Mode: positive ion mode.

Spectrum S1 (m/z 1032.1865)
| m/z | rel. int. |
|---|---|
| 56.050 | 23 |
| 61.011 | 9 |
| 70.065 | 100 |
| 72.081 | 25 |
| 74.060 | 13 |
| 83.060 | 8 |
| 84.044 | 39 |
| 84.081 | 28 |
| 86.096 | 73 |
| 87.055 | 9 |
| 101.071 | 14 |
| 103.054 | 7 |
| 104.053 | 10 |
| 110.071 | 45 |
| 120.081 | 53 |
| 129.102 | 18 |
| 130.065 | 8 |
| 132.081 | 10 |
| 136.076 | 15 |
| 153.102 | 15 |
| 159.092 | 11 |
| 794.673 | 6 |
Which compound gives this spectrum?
Fragments with one fitting formula: 159.092 C10H11N2+, 153.102 C8H13N2O+, 136.076 C8H10NO+, 132.081 C9H10N+, 130.065 C9H8N+, 129.102 C6H13N2O+, 120.081 C8H10N+, 110.071 C5H8N3+, 103.054 C8H7+, 101.071 C4H9N2O+, 87.055 C3H7N2O+, 86.096 C5H12N+, 84.081 C5H10N+, 84.044 C4H6NO+, 83.060 C4H7N2+, 74.060 C3H8NO+, 72.081 C4H10N+, 70.065 C4H8N+, 56.050 C3H6N+. Possible markers: 120.081 (phenylalanine immonium), 110.071 (histidine immonium), 86.096 (leucine or isoleucine immonium). It comes off at 304 s.

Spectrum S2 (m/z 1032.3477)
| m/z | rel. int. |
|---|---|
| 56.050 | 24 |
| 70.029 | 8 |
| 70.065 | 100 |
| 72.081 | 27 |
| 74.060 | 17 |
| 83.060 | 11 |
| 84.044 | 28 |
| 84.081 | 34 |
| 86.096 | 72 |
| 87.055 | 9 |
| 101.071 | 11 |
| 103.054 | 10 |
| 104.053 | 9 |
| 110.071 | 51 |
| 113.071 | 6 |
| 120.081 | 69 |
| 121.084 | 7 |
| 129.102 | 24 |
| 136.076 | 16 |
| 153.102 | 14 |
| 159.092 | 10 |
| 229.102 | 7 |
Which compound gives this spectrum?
Fragments with one fitting formula: 153.102 C8H13N2O+, 136.076 C8H10NO+, 129.102 C6H13N2O+, 120.081 C8H10N+, 113.071 C5H9N2O+, 110.071 C5H8N3+, 103.054 C8H7+, 101.071 C4H9N2O+, 87.055 C3H7N2O+, 86.096 C5H12N+, 84.081 C5H10N+, 84.044 C4H6NO+, 83.060 C4H7N2+, 74.060 C3H8NO+, 72.081 C4H10N+, 70.065 C4H8N+, 70.029 C3H4NO+, 56.050 C3H6N+. Possible markers: 136.076 (tyrosine immonium), 120.081 (phenylalanine immonium), 110.071 (histidine immonium). It comes off at 304 s.

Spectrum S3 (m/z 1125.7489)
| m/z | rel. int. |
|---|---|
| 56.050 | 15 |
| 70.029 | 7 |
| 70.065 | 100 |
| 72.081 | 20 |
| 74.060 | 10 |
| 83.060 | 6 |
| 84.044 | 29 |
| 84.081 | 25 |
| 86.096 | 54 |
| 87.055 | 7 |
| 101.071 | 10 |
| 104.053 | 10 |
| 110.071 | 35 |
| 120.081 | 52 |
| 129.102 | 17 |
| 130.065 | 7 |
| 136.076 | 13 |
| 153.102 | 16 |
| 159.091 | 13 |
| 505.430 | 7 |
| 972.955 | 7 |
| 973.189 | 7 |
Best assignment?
Fragments with one fitting formula: 159.091 C10H11N2+, 153.102 C8H13N2O+, 136.076 C8H10NO+, 130.065 C9H8N+, 129.102 C6H13N2O+, 120.081 C8H10N+, 110.071 C5H8N3+, 101.071 C4H9N2O+, 87.055 C3H7N2O+, 86.096 C5H12N+, 84.081 C5H10N+, 84.044 C4H6NO+, 83.060 C4H7N2+, 74.060 C3H8NO+, 72.081 C4H10N+, 70.065 C4H8N+, 70.029 C3H4NO+, 56.050 C3H6N+. Possible markers: 120.081 (phenylalanine immonium), 110.071 (histidine immonium), 86.096 (leucine or isoleucine immonium). It comes off at 304 s.

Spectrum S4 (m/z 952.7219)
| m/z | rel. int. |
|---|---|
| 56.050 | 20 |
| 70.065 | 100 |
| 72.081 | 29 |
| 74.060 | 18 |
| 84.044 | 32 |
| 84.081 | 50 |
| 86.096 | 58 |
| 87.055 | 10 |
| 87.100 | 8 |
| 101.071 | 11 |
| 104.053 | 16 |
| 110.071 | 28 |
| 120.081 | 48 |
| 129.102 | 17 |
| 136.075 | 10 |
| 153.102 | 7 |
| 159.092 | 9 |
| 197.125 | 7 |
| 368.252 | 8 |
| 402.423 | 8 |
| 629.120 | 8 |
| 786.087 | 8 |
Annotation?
Fragments with one fitting formula: 159.092 C10H11N2+, 153.102 C8H13N2O+, 136.075 C8H10NO+, 129.102 C6H13N2O+, 120.081 C8H10N+, 110.071 C5H8N3+, 101.071 C4H9N2O+, 87.055 C3H7N2O+, 86.096 C5H12N+, 84.081 C5H10N+, 84.044 C4H6NO+, 74.060 C3H8NO+, 72.081 C4H10N+, 70.065 C4H8N+, 56.050 C3H6N+. Possible markers: 120.081 (phenylalanine immonium), 110.071 (histidine immonium), 86.096 (leucine or isoleucine immonium). It comes off at 305 s.

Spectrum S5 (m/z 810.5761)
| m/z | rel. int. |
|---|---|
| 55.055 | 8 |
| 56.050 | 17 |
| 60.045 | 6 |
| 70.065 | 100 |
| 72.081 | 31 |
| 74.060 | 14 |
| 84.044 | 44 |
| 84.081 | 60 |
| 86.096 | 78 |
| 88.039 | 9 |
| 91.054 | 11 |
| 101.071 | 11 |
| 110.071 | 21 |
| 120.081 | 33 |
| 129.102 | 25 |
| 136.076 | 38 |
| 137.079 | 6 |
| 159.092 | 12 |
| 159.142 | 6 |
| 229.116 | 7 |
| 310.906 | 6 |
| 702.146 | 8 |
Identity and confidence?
Fragments with one fitting formula: 159.092 C10H11N2+, 136.076 C8H10NO+, 129.102 C6H13N2O+, 120.081 C8H10N+, 110.071 C5H8N3+, 101.071 C4H9N2O+, 91.054 C7H7+, 88.039 C3H6NO2+, 86.096 C5H12N+, 84.081 C5H10N+, 84.044 C4H6NO+, 74.060 C3H8NO+, 72.081 C4H10N+, 70.065 C4H8N+, 60.045 C2H6NO+, 56.050 C3H6N+, 55.055 C4H7+. Possible markers: 136.076 (tyrosine immonium), 120.081 (phenylalanine immonium), 110.071 (histidine immonium). It comes off at 305 s.

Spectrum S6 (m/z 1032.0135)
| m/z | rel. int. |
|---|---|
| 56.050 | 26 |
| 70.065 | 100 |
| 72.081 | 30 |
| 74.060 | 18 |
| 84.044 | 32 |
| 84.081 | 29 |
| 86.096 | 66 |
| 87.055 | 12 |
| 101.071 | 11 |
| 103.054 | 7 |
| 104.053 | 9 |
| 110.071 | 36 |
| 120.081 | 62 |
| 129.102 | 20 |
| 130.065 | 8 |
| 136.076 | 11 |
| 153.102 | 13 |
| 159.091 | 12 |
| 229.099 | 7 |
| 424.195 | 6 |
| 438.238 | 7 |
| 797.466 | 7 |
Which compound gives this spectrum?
Fragments with one fitting formula: 159.091 C10H11N2+, 153.102 C8H13N2O+, 136.076 C8H10NO+, 130.065 C9H8N+, 129.102 C6H13N2O+, 120.081 C8H10N+, 110.071 C5H8N3+, 103.054 C8H7+, 101.071 C4H9N2O+, 87.055 C3H7N2O+, 86.096 C5H12N+, 84.081 C5H10N+, 84.044 C4H6NO+, 74.060 C3H8NO+, 72.081 C4H10N+, 70.065 C4H8N+, 56.050 C3H6N+. Possible markers: 120.081 (phenylalanine immonium), 110.071 (histidine immonium), 86.096 (leucine or isoleucine immonium). It comes off at 305 s.

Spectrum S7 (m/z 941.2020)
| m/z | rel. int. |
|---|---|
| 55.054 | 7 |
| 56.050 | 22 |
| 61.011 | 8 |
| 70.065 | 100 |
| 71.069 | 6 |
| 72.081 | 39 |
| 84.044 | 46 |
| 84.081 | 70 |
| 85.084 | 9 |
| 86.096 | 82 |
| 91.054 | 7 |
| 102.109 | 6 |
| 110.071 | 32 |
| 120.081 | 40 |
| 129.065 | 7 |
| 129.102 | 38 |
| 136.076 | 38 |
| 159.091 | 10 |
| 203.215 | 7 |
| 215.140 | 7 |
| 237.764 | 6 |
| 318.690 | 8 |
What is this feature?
Fragments with one fitting formula: 159.091 C10H11N2+, 136.076 C8H10NO+, 129.102 C6H13N2O+, 120.081 C8H10N+, 110.071 C5H8N3+, 91.054 C7H7+, 86.096 C5H12N+, 84.081 C5H10N+, 84.044 C4H6NO+, 72.081 C4H10N+, 70.065 C4H8N+, 56.050 C3H6N+, 55.054 C4H7+. Possible markers: 136.076 (tyrosine immonium), 120.081 (phenylalanine immonium), 110.071 (histidine immonium). It comes off at 307 s.

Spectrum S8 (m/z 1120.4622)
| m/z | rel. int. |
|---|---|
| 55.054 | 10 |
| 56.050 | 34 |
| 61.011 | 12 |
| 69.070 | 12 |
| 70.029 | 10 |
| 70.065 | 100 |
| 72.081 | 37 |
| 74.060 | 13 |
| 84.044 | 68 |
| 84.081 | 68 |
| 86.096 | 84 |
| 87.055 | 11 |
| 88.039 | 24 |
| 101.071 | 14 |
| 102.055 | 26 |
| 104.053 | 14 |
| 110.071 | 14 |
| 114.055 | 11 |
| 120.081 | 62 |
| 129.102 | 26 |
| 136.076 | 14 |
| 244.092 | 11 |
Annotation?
Fragments with one fitting formula: 136.076 C8H10NO+, 129.102 C6H13N2O+, 120.081 C8H10N+, 114.055 C5H8NO2+, 110.071 C5H8N3+, 102.055 C4H8NO2+, 101.071 C4H9N2O+, 88.039 C3H6NO2+, 87.055 C3H7N2O+, 86.096 C5H12N+, 84.081 C5H10N+, 84.044 C4H6NO+, 74.060 C3H8NO+, 72.081 C4H10N+, 70.065 C4H8N+, 70.029 C3H4NO+, 69.070 C5H9+, 56.050 C3H6N+, 55.054 C4H7+. Possible markers: 120.081 (phenylalanine immonium), 86.096 (leucine or isoleucine immonium), 84.081 (lysine or pipecolate immonium). It comes off at 307 s.

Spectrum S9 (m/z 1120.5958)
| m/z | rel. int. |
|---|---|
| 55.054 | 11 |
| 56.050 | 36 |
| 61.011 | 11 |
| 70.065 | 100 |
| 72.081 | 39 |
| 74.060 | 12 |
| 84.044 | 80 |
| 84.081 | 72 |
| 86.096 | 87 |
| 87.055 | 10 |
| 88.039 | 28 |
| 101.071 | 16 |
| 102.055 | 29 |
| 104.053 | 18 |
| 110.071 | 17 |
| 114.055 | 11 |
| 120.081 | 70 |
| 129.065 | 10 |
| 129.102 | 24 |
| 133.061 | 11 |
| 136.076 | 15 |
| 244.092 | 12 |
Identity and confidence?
Fragments with one fitting formula: 136.076 C8H10NO+, 129.102 C6H13N2O+, 129.065 C5H9N2O2+, 120.081 C8H10N+, 114.055 C5H8NO2+, 110.071 C5H8N3+, 102.055 C4H8NO2+, 101.071 C4H9N2O+, 88.039 C3H6NO2+, 87.055 C3H7N2O+, 86.096 C5H12N+, 84.081 C5H10N+, 84.044 C4H6NO+, 74.060 C3H8NO+, 72.081 C4H10N+, 70.065 C4H8N+, 56.050 C3H6N+, 55.054 C4H7+. Possible markers: 136.076 (tyrosine immonium), 120.081 (phenylalanine immonium), 110.071 (histidine immonium). It comes off at 309 s.

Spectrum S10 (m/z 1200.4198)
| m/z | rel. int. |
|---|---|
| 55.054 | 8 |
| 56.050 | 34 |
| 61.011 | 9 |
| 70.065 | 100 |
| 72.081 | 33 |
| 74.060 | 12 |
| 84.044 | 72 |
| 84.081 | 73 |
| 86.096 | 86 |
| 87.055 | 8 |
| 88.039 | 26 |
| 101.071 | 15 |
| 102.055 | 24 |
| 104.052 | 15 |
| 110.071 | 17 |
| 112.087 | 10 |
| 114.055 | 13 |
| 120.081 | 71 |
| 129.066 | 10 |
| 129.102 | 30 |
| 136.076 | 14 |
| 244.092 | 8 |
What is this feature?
Fragments with one fitting formula: 136.076 C8H10NO+, 129.102 C6H13N2O+, 129.066 C5H9N2O2+, 120.081 C8H10N+, 114.055 C5H8NO2+, 112.087 C5H10N3+, 110.071 C5H8N3+, 102.055 C4H8NO2+, 101.071 C4H9N2O+, 88.039 C3H6NO2+, 87.055 C3H7N2O+, 86.096 C5H12N+, 84.081 C5H10N+, 84.044 C4H6NO+, 74.060 C3H8NO+, 72.081 C4H10N+, 70.065 C4H8N+, 56.050 C3H6N+, 55.054 C4H7+. Possible markers: 120.081 (phenylalanine immonium), 110.071 (histidine immonium), 86.096 (leucine or isoleucine immonium). It comes off at 309 s.

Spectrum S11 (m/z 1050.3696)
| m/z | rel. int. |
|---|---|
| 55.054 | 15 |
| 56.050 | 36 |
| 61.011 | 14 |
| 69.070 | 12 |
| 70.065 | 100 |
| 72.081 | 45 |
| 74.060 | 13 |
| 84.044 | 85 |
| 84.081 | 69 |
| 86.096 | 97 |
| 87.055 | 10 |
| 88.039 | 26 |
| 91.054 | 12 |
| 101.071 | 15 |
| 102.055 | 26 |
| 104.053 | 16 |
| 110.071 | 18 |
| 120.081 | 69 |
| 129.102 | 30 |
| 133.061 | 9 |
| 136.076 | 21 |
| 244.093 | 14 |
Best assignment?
Fragments with one fitting formula: 136.076 C8H10NO+, 129.102 C6H13N2O+, 120.081 C8H10N+, 110.071 C5H8N3+, 102.055 C4H8NO2+, 101.071 C4H9N2O+, 91.054 C7H7+, 88.039 C3H6NO2+, 87.055 C3H7N2O+, 86.096 C5H12N+, 84.081 C5H10N+, 84.044 C4H6NO+, 74.060 C3H8NO+, 72.081 C4H10N+, 70.065 C4H8N+, 69.070 C5H9+, 56.050 C3H6N+, 55.054 C4H7+. Possible markers: 136.076 (tyrosine immonium), 120.081 (phenylalanine immonium), 110.071 (histidine immonium). It comes off at 309 s.

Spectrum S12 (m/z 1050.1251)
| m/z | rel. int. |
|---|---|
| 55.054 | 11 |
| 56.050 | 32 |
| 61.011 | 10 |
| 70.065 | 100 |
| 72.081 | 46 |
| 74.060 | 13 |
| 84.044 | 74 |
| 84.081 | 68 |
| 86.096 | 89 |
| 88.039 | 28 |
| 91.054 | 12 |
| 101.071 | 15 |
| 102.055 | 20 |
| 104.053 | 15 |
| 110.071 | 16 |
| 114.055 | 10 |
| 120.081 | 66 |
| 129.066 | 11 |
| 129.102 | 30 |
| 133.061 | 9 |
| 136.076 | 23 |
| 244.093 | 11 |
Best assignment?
Fragments with one fitting formula: 136.076 C8H10NO+, 129.102 C6H13N2O+, 129.066 C5H9N2O2+, 120.081 C8H10N+, 114.055 C5H8NO2+, 110.071 C5H8N3+, 102.055 C4H8NO2+, 101.071 C4H9N2O+, 91.054 C7H7+, 88.039 C3H6NO2+, 86.096 C5H12N+, 84.081 C5H10N+, 84.044 C4H6NO+, 74.060 C3H8NO+, 72.081 C4H10N+, 70.065 C4H8N+, 56.050 C3H6N+, 55.054 C4H7+. Possible markers: 136.076 (tyrosine immonium), 120.081 (phenylalanine immonium), 110.071 (histidine immonium). It comes off at 309 s.

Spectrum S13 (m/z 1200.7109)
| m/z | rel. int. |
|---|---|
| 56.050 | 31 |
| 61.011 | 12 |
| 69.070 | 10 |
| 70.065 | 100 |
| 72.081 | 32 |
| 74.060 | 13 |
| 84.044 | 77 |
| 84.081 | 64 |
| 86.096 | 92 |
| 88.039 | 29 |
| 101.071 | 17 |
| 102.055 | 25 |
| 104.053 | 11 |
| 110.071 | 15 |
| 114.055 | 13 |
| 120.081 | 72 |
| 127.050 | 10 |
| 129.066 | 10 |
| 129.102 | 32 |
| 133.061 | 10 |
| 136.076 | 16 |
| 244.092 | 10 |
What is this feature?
Fragments with one fitting formula: 136.076 C8H10NO+, 129.102 C6H13N2O+, 129.066 C5H9N2O2+, 127.050 C5H7N2O2+, 120.081 C8H10N+, 114.055 C5H8NO2+, 110.071 C5H8N3+, 102.055 C4H8NO2+, 101.071 C4H9N2O+, 88.039 C3H6NO2+, 86.096 C5H12N+, 84.081 C5H10N+, 84.044 C4H6NO+, 74.060 C3H8NO+, 72.081 C4H10N+, 70.065 C4H8N+, 69.070 C5H9+, 56.050 C3H6N+. Possible markers: 136.076 (tyrosine immonium), 120.081 (phenylalanine immonium), 86.096 (leucine or isoleucine immonium). It comes off at 311 s.

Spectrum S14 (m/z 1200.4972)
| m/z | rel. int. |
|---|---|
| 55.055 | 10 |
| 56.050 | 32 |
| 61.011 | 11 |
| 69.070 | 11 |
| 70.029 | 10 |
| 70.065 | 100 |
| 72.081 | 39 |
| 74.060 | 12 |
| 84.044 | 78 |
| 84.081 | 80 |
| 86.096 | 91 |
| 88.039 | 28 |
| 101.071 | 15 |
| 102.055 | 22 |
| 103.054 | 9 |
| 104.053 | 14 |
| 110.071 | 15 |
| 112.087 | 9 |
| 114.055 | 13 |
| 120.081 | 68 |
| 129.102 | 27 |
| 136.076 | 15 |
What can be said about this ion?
Fragments with one fitting formula: 136.076 C8H10NO+, 129.102 C6H13N2O+, 120.081 C8H10N+, 114.055 C5H8NO2+, 112.087 C5H10N3+, 110.071 C5H8N3+, 103.054 C8H7+, 102.055 C4H8NO2+, 101.071 C4H9N2O+, 88.039 C3H6NO2+, 86.096 C5H12N+, 84.081 C5H10N+, 84.044 C4H6NO+, 74.060 C3H8NO+, 72.081 C4H10N+, 70.065 C4H8N+, 70.029 C3H4NO+, 69.070 C5H9+, 56.050 C3H6N+, 55.055 C4H7+. Possible markers: 120.081 (phenylalanine immonium), 110.071 (histidine immonium), 86.096 (leucine or isoleucine immonium). It comes off at 311 s.

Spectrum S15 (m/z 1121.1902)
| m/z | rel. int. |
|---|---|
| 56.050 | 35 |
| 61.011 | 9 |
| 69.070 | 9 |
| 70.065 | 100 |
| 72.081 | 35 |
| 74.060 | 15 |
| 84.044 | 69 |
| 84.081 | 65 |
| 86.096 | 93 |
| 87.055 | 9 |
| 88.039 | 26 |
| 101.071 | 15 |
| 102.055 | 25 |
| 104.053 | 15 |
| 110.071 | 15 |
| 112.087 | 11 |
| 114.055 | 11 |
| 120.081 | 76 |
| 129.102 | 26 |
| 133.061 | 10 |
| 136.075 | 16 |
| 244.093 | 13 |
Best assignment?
Fragments with one fitting formula: 136.075 C8H10NO+, 129.102 C6H13N2O+, 120.081 C8H10N+, 114.055 C5H8NO2+, 112.087 C5H10N3+, 110.071 C5H8N3+, 102.055 C4H8NO2+, 101.071 C4H9N2O+, 88.039 C3H6NO2+, 87.055 C3H7N2O+, 86.096 C5H12N+, 84.081 C5H10N+, 84.044 C4H6NO+, 74.060 C3H8NO+, 72.081 C4H10N+, 70.065 C4H8N+, 69.070 C5H9+, 56.050 C3H6N+. Possible markers: 136.075 (tyrosine immonium), 120.081 (phenylalanine immonium), 86.096 (leucine or isoleucine immonium). It comes off at 312 s.

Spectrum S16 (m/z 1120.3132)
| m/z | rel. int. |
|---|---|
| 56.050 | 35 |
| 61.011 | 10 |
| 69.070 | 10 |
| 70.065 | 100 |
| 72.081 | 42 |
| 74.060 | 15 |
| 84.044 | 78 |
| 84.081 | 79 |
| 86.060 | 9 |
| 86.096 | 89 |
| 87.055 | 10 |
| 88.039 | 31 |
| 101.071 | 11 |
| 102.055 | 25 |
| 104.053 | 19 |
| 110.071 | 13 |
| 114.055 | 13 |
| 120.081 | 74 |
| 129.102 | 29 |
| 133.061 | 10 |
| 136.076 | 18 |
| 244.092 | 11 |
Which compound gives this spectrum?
Fragments with one fitting formula: 136.076 C8H10NO+, 129.102 C6H13N2O+, 120.081 C8H10N+, 114.055 C5H8NO2+, 110.071 C5H8N3+, 102.055 C4H8NO2+, 101.071 C4H9N2O+, 88.039 C3H6NO2+, 87.055 C3H7N2O+, 86.096 C5H12N+, 86.060 C4H8NO+, 84.081 C5H10N+, 84.044 C4H6NO+, 74.060 C3H8NO+, 72.081 C4H10N+, 70.065 C4H8N+, 69.070 C5H9+, 56.050 C3H6N+. Possible markers: 136.076 (tyrosine immonium), 120.081 (phenylalanine immonium), 86.096 (leucine or isoleucine immonium). It comes off at 312 s.

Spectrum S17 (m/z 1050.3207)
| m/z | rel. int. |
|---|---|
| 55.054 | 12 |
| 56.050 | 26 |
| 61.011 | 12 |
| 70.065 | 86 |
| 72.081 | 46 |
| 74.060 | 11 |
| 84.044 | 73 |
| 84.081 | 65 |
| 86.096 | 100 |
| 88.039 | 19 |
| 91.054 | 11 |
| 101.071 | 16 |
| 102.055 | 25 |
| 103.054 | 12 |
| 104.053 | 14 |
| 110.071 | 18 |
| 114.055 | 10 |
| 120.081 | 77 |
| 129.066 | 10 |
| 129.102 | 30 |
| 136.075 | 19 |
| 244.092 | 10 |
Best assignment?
Fragments with one fitting formula: 136.075 C8H10NO+, 129.102 C6H13N2O+, 129.066 C5H9N2O2+, 120.081 C8H10N+, 114.055 C5H8NO2+, 110.071 C5H8N3+, 103.054 C8H7+, 102.055 C4H8NO2+, 101.071 C4H9N2O+, 91.054 C7H7+, 88.039 C3H6NO2+, 86.096 C5H12N+, 84.081 C5H10N+, 84.044 C4H6NO+, 74.060 C3H8NO+, 72.081 C4H10N+, 70.065 C4H8N+, 56.050 C3H6N+, 55.054 C4H7+. Possible markers: 136.075 (tyrosine immonium), 120.081 (phenylalanine immonium), 110.071 (histidine immonium). It comes off at 313 s.

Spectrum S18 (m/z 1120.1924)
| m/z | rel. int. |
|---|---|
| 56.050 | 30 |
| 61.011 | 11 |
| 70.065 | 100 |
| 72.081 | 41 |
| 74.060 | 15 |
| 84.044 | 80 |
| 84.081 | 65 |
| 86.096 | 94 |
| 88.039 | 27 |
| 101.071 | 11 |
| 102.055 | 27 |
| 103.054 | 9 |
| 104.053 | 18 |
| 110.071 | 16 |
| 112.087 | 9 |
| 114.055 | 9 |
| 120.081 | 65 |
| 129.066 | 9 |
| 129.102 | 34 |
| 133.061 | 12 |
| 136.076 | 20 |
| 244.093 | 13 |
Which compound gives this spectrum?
Fragments with one fitting formula: 136.076 C8H10NO+, 129.102 C6H13N2O+, 129.066 C5H9N2O2+, 120.081 C8H10N+, 114.055 C5H8NO2+, 112.087 C5H10N3+, 110.071 C5H8N3+, 103.054 C8H7+, 102.055 C4H8NO2+, 101.071 C4H9N2O+, 88.039 C3H6NO2+, 86.096 C5H12N+, 84.081 C5H10N+, 84.044 C4H6NO+, 74.060 C3H8NO+, 72.081 C4H10N+, 70.065 C4H8N+, 56.050 C3H6N+. Possible markers: 136.076 (tyrosine immonium), 120.081 (phenylalanine immonium), 110.071 (histidine immonium). It comes off at 313 s.

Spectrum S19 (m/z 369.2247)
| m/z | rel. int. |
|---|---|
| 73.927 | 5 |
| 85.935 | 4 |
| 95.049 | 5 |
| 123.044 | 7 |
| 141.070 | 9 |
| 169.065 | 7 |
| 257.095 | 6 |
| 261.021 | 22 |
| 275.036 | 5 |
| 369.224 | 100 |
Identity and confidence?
Ion formula C18H34NaO6+; adduct and structure open. This ion alone may not settle the call. It comes off at 323 s.

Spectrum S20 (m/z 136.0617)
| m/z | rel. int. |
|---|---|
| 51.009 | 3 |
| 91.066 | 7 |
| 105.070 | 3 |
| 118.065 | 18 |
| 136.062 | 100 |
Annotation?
Best ion formula, uncertain: C5H6N5+. It comes off at 324 s.

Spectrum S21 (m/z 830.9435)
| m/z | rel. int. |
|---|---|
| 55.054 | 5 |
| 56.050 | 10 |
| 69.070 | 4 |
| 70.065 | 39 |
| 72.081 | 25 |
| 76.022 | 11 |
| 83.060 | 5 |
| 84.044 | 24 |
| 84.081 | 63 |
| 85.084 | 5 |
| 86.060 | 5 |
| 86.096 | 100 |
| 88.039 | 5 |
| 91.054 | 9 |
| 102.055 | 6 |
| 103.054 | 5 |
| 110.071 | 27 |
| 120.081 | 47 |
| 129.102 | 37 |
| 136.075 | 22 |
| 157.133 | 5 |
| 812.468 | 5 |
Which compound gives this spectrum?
Fragments with one fitting formula: 157.133 C8H17N2O+, 136.075 C8H10NO+, 129.102 C6H13N2O+, 120.081 C8H10N+, 110.071 C5H8N3+, 102.055 C4H8NO2+, 91.054 C7H7+, 86.096 C5H12N+, 84.081 C5H10N+, 84.044 C4H6NO+, 83.060 C4H7N2+, 72.081 C4H10N+, 70.065 C4H8N+, 56.050 C3H6N+. Possible markers: 136.075 (tyrosine immonium), 120.081 (phenylalanine immonium), 110.071 (histidine immonium). It comes off at 326 s.

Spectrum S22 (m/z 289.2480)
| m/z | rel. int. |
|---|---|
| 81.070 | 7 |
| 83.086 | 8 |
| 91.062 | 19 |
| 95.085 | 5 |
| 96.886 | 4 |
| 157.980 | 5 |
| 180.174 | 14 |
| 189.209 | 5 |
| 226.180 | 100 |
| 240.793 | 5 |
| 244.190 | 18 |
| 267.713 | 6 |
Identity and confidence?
Best ion formula, uncertain: C15H33N2O3+. Estimated probability 0.50. It comes off at 328 s.
Assigned peaks: 81.070 C6H9+; 83.086 C6H11+; 95.085 C7H11+; 180.174 C12H22N+; 226.180 C13H24NO2+ (C2H9NO lost); 244.190 C13H26NO3+ (C2H7N lost)

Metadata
Sample origin: Mus musculus
MS platform: Q Exactive
Run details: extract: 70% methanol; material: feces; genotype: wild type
Study: BAAT knockout mouse metabolome
Keywords: Mouse, bile acid, BAAT
